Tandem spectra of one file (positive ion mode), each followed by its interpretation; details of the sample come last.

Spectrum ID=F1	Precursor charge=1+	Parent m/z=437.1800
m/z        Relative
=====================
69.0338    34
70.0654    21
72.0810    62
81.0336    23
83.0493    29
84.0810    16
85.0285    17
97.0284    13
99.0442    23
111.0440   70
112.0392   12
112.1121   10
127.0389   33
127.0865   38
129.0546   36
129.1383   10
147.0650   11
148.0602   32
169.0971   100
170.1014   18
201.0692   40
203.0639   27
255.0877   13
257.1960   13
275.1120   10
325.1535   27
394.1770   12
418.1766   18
Fragments with one fitting formula: 129.1383 C7H17N2+, 112.1121 C7H14N+, 112.0392 C5H6NO2+, 99.0442 C5H7O2+, 85.0285 C4H5O2+, 84.0810 C5H10N+, 83.0493 C5H7O+, 81.0336 C5H5O+, 72.0810 C4H10N+, 70.0654 C4H8N+, 69.0338 C4H5O+. Often a marker: 84.0810 (lysine or pipecolate immonium), 70.0654 (proline immonium); isomers are possible. It comes off at 0.5 min.

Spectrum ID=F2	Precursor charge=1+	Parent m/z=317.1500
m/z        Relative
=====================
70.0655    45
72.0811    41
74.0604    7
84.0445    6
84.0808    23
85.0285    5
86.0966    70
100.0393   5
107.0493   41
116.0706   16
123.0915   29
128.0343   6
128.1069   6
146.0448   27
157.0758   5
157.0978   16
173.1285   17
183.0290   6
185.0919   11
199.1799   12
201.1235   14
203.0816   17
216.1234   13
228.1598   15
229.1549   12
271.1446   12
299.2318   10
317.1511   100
Tentative formulas, best first: C17H21N2O4+ (score 0.82, explains 88%). The first would be C17H20N2O4 as [M+H]+. Assuming C17H21N2O4+: peaks explained: 271.1446 C16H19N2O2+, 203.0816 C11H11N2O2+, 201.1235 C9H17N2O3+, 185.0919 C8H13N2O3+, 157.0978 C7H13N2O2+, 157.0758 C10H9N2+, 146.0448 C5H8NO4+, 128.1069 C7H14NO+, 128.0343 C5H6NO3+, 123.0915 C7H11N2+, 116.0706 C5H10NO2+, 107.0493 C7H7O+, 100.0393 C4H6NO2+, 86.0966 C5H12N+, 85.0285 C4H5O2+, 84.0808 C5H10N+, 84.0445 C4H6NO+, 74.0604 C3H8NO+, 72.0811 C4H10N+, 70.0655 C4H8N+. Precursor loses CH2O2 to 271.1446. It comes off at 1.6 min.

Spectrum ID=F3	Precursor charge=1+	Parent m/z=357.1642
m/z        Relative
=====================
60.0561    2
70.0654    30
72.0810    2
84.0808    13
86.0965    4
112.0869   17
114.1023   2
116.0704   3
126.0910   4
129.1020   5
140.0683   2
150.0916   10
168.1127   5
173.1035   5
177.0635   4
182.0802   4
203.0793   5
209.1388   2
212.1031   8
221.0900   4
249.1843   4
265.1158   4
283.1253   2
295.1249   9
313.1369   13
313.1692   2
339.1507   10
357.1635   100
Fragments with one fitting formula: 168.1127 C8H14N3O+, 150.0916 C9H12NO+, 116.0704 C5H10NO2+, 114.1023 C5H12N3+, 112.0869 C5H10N3+, 86.0965 C5H12N+, 84.0808 C5H10N+, 72.0810 C4H10N+, 70.0654 C4H8N+. Often a marker: 84.0808 (lysine or pipecolate immonium), 70.0654 (proline immonium); isomers are possible. It comes off at 0.6 min.

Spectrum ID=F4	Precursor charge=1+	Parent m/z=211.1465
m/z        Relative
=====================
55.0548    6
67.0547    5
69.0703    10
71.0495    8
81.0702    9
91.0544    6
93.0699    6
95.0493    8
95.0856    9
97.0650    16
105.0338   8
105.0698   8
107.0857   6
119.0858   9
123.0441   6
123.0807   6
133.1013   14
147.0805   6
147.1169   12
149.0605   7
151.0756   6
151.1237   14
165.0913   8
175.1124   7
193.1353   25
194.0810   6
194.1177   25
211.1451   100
Precursor loses H2O to 193.1353. Fragments with one fitting formula: 151.1237 C9H15N2+, 147.1169 C11H15+, 133.1013 C10H13+, 119.0858 C9H11+, 107.0857 C8H11+, 105.0698 C8H9+, 95.0856 C7H11+, 93.0699 C7H9+, 91.0544 C7H7+, 81.0702 C6H9+, 69.0703 C5H9+, 67.0547 C5H7+, 55.0548 C4H7+. Often a marker: 91.0544 (benzyl or tropylium); isomers are possible. It comes off at 2.1 min.

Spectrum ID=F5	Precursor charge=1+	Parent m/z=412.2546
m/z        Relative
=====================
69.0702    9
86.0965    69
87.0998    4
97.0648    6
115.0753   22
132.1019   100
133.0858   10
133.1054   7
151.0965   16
Tentative formulas, best first: C18H38NO9+ (score 0.67, explains 85%). Assuming C18H38NO9+: fragments: 151.0965 C6H15O4+, 133.0858 C6H13O3+, 115.0753 C6H11O2+, 97.0648 C6H9O+, 69.0702 C5H9+. It comes off at 0.4 min.

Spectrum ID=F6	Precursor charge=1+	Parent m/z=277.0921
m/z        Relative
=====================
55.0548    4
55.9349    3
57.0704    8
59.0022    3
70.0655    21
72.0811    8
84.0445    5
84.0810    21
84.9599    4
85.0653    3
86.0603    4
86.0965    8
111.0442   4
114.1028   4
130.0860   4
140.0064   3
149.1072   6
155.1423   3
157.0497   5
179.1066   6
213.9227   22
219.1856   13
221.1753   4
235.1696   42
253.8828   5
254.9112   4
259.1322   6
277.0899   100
Fragments with one fitting formula: 111.0442 C6H7O2+, 86.0965 C5H12N+, 86.0603 C4H8NO+, 85.0653 C5H9O+, 84.0810 C5H10N+, 84.0445 C4H6NO+, 72.0811 C4H10N+, 70.0655 C4H8N+, 57.0704 C4H9+, 55.0548 C4H7+. Often a marker: 86.0965 (leucine or isoleucine immonium), 84.0810 (lysine or pipecolate immonium), 70.0655 (proline immonium); isomers are possible. It comes off at 1.3 min.

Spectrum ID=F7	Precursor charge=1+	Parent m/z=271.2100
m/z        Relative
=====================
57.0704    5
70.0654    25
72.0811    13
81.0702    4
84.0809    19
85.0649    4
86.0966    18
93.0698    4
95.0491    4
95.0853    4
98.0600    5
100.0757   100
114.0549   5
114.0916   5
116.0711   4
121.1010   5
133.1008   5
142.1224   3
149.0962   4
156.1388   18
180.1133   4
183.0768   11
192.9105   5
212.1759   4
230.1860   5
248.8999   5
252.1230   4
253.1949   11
Fragments with one fitting formula: 86.0966 C5H12N+, 72.0811 C4H10N+, 70.0654 C4H8N+, 57.0704 C4H9+. Often a marker: 86.0966 (leucine or isoleucine immonium), 70.0654 (proline immonium); isomers are possible. It comes off at 1.5 min.

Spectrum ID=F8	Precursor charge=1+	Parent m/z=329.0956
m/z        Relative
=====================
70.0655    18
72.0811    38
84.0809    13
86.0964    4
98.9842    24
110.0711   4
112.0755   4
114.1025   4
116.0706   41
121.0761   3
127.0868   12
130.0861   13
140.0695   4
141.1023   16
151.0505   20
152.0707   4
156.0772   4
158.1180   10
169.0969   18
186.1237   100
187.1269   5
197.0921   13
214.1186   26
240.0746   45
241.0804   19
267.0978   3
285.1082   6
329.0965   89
Fragments with one fitting formula: 141.1023 C7H13N2O+, 127.0868 C6H11N2O+, 116.0706 C5H10NO2+, 84.0809 C5H10N+, 72.0811 C4H10N+, 70.0655 C4H8N+. Often a marker: 70.0655 (proline immonium); isomers are possible. It comes off at 1.0 min.

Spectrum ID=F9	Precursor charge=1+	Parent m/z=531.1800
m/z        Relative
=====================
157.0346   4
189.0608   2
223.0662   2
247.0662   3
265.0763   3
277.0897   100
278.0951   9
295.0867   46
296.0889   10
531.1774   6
Tentative formulas, best first: C26H31N2O8S+ (score 0.16, explains 100%). It comes off at 0.3 min.

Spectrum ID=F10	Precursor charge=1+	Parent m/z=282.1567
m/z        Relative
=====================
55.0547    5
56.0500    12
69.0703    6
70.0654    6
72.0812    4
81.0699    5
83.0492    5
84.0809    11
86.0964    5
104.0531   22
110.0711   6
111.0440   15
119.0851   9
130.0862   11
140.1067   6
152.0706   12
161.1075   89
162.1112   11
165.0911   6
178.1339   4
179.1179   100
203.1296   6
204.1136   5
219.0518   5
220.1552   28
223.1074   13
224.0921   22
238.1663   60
Tentative formulas, best first: C12H20N5O3+ (score 0.08, explains 89%). Precursor loses CO2 to 238.1663. Fragments with one fitting formula: 161.1075 C10H13N2+, 119.0851 C9H11+, 110.0711 C5H8N3+, 86.0964 C5H12N+, 84.0809 C5H10N+, 70.0654 C4H8N+, 69.0703 C5H9+, 56.0500 C3H6N+, 55.0547 C4H7+. It comes off at 1.0 min.

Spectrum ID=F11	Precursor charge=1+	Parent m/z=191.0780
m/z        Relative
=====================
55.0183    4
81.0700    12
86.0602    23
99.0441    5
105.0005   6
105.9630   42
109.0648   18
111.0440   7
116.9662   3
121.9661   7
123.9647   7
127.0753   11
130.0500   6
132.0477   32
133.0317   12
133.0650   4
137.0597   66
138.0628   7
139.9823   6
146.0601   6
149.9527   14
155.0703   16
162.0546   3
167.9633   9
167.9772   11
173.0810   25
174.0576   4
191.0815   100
Fragments with one fitting formula: 130.0500 C5H8NO3+, 86.0602 C4H8NO+, 81.0700 C6H9+, 55.0183 C3H3O+. It comes off at 0.8 min.

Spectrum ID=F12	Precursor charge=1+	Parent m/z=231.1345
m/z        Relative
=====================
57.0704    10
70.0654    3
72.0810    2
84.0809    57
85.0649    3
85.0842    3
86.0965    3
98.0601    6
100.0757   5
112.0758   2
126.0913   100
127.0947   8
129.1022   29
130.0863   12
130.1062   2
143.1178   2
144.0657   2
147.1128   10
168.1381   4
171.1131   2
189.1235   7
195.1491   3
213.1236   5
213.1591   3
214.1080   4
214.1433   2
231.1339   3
[M+H]+ of C10H18N2O4, probably N,N'-Diacetyl-lysine, CC(=O)NCCCCC(NC(C)=O)C(=O)O. It comes off at 0.6 min.
Annotated peaks: 57.0704 C4H9+; 84.0809 C5H10N+; 98.0601 C5H8NO+; 100.0757 C5H10NO+ from *CCCNC(C)=O; 126.0913 C7H12NO+; 129.1022 C6H13N2O+; 130.0863 C6H12NO2+; 147.1128 C6H15N2O2+; 189.1235 C8H17N2O3+; 213.1236 C10H17N2O3+; 231.1339 precursor
Ranked candidates for C10H18N2O4 [M+H]+: N,N'-Diacetyl-lysine, CC(=O)NCCCCC(NC(C)=O)C(=O)O (0.73); none of these (0.27)

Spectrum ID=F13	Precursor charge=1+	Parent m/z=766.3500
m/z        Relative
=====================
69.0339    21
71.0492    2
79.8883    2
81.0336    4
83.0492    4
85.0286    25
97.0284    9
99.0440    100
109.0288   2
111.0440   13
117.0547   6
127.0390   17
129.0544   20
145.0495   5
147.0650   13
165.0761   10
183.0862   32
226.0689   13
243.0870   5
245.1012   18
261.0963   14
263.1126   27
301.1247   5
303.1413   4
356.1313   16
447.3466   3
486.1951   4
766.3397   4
Fragments with one fitting formula: 117.0547 C5H9O3+, 85.0286 C4H5O2+, 69.0339 C4H5O+. It comes off at 0.5 min.

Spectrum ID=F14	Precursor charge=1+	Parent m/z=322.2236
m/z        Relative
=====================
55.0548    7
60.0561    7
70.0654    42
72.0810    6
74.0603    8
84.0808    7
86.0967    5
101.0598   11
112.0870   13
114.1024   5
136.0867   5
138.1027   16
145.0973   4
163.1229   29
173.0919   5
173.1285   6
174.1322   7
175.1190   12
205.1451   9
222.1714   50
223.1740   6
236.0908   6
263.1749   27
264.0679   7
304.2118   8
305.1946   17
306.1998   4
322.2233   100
Tentative formulas, best first: C16H28N5O2+ (score 0.65, explains 80%). The first would be C16H27N5O2 as [M+H]+. Assuming C16H28N5O2+: fragments: 304.2118 C16H26N5O+, 263.1749 C15H23N2O2+, 222.1714 C11H20N5+, 205.1451 C11H17N4+, 175.1190 C6H15N4O2+, 173.1285 C8H17N2O2+, 163.1229 C10H15N2+, 145.0973 C6H13N2O2+, 138.1027 C7H12N3+, 136.0867 C7H10N3+, 114.1024 C5H12N3+, 112.0870 C5H10N3+, 101.0598 C5H9O2+, 86.0967 C5H12N+, 84.0808 C5H10N+, 74.0603 C3H8NO+, 72.0810 C4H10N+, 70.0654 C4H8N+, 55.0548 C4H7+. It comes off at 0.6 min.

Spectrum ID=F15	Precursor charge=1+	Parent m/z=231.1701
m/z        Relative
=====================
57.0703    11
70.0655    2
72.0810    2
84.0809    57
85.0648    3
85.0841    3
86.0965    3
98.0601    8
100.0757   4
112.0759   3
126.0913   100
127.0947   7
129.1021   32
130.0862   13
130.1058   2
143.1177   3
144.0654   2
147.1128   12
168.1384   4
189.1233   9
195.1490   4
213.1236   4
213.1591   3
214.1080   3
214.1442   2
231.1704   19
Likely formula C11H22N2O3 ([M+H]+, ion C11H23N2O3+). A better scan would help confirm this. It comes off at 0.6 min.
Annotated peaks: 57.0703 C4H9+; 84.0809 C5H10N+; 98.0601 C5H8NO+; 126.0913 C7H12NO+; 129.1021 C6H13N2O+; 130.0862 C6H12NO2+; 147.1128 C6H15N2O2+; 168.1384 C10H18NO+; 189.1233 C8H17N2O3+; 231.1704 precursor

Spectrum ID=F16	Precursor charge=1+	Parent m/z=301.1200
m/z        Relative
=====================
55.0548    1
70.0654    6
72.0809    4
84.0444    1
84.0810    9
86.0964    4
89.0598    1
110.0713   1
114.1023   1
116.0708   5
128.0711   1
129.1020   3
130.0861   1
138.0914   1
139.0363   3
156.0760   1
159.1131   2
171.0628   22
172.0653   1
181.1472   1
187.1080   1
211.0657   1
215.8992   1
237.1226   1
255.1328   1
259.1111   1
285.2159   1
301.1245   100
Fragments with one fitting formula: 138.0914 C8H12NO+, 116.0708 C5H10NO2+, 86.0964 C5H12N+, 84.0810 C5H10N+, 72.0809 C4H10N+, 70.0654 C4H8N+. Often a marker: 86.0964 (leucine or isoleucine immonium), 84.0810 (lysine or pipecolate immonium), 70.0654 (proline immonium); isomers are possible. It comes off at 0.7 min.

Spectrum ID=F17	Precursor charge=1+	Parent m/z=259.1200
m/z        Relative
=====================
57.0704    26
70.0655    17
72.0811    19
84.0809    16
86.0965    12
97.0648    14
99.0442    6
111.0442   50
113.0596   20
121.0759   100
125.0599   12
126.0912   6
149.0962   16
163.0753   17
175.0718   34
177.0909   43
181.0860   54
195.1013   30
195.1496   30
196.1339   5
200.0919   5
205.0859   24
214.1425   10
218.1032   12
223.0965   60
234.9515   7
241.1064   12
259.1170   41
Fragments with one fitting formula: 149.0962 C10H13O+, 125.0599 C7H9O2+, 121.0759 C7H9N2+, 111.0442 C6H7O2+, 99.0442 C5H7O2+, 86.0965 C5H12N+, 84.0809 C5H10N+, 72.0811 C4H10N+, 70.0655 C4H8N+, 57.0704 C4H9+. Often a marker: 84.0809 (lysine or pipecolate immonium), 70.0655 (proline immonium); isomers are possible. It comes off at 1.4 min.

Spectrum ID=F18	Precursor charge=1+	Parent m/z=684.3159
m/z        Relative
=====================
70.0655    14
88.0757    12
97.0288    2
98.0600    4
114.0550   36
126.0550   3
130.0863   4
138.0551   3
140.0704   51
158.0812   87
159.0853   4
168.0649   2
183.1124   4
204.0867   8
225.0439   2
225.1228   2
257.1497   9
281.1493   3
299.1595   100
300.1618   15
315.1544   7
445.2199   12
Tentative formulas, best first: C28H50N3O16+ (score 0.22, explains 97%). Fragments with one fitting formula: 158.0812 C7H12NO3+, 114.0550 C5H8NO2+, 88.0757 C4H10NO+, 70.0655 C4H8N+. It comes off at 0.6 min.

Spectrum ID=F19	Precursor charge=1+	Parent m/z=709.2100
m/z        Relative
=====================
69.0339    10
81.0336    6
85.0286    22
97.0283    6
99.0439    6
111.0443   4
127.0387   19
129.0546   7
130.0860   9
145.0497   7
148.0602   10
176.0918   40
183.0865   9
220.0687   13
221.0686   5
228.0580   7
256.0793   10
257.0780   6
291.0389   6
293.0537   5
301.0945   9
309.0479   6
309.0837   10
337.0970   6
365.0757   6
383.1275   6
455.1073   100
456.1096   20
Fragments with one fitting formula: 85.0286 C4H5O2+, 81.0336 C5H5O+, 69.0339 C4H5O+. It comes off at 0.3 min.

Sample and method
Species: Rattus norvegicus
MS platform: Q Exactive
This injection: material: feces
Title: ONR RatStudy
